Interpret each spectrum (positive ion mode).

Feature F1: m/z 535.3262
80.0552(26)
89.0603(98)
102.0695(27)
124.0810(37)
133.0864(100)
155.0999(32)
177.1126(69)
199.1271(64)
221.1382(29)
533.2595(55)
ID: Small ions: 89.0603 C4H9O2+. RT = 230 s

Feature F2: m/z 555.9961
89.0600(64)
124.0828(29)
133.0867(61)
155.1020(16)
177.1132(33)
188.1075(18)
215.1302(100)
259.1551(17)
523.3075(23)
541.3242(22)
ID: Small ions: 89.0600 C4H9O2+. RT = 231 s

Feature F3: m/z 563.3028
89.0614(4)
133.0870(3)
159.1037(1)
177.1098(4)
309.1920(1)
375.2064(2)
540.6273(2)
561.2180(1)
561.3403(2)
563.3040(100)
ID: Ion formula probably C27H47O12+. This scan alone may not settle the call. RT = 230 s

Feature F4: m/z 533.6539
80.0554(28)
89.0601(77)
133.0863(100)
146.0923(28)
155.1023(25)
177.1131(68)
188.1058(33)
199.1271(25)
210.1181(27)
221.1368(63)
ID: Small ions: 89.0601 C4H9O2+. RT = 230 s

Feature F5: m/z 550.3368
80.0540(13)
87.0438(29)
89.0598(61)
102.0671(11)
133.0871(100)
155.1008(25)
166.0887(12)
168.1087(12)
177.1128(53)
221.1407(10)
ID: Small ions: 89.0598 C4H9O2+, 87.0438 C4H7O2+. RT = 232 s

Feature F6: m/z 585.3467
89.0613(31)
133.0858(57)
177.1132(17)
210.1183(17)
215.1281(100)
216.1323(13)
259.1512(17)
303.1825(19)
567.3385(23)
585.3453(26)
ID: Ion C27H53O13+, likely [M+H]+ of C27H52O13; structure open. This scan alone may not settle the call. RT = 233 s.
Annotated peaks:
  m/z 585.3453 precursor
  m/z 567.3385 C27H51O12+ (H2O lost)
  m/z 215.1281 C11H19O4+
Possible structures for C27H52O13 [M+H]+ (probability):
  C#CCOCCOCCOCCOCCOCCOCCOCCOCCOCCOCCOCCOCCO: 35%
  not listed: 65%

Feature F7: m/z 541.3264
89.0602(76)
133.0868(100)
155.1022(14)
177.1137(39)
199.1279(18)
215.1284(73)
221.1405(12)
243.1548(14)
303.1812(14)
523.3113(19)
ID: Small ions: 89.0602 C4H9O2+. RT = 230 s

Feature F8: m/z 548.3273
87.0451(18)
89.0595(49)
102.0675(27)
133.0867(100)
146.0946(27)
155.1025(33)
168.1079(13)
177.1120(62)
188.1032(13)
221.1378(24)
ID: Tentatively O=C(O)CCOCCOCCOCCOCCOCCOCCOCCOCCOCCOCCO (C23H46O13, [M+NH4]+). This scan alone may not settle the call. RT = 231 s.
Annotated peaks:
  m/z 221.1378 C10H21O5+
  m/z 177.1120 C8H17O4+
  m/z 89.0595 C4H9O2+
Possible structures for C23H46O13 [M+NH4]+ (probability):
  O=C(O)CCOCCOCCOCCOCCOCCOCCOCCOCCOCCOCCO: 63%
  not listed: 37%

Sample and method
Sample origin: Homo sapiens
Mass spectrometer: maXis
Study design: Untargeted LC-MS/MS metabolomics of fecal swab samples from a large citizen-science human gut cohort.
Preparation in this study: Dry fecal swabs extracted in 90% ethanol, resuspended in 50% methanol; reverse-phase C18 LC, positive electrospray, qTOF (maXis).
Material: feces
Extract: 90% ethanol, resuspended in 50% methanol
Clinical group: healthy
Data set: AmericanGut3K dataset
Repository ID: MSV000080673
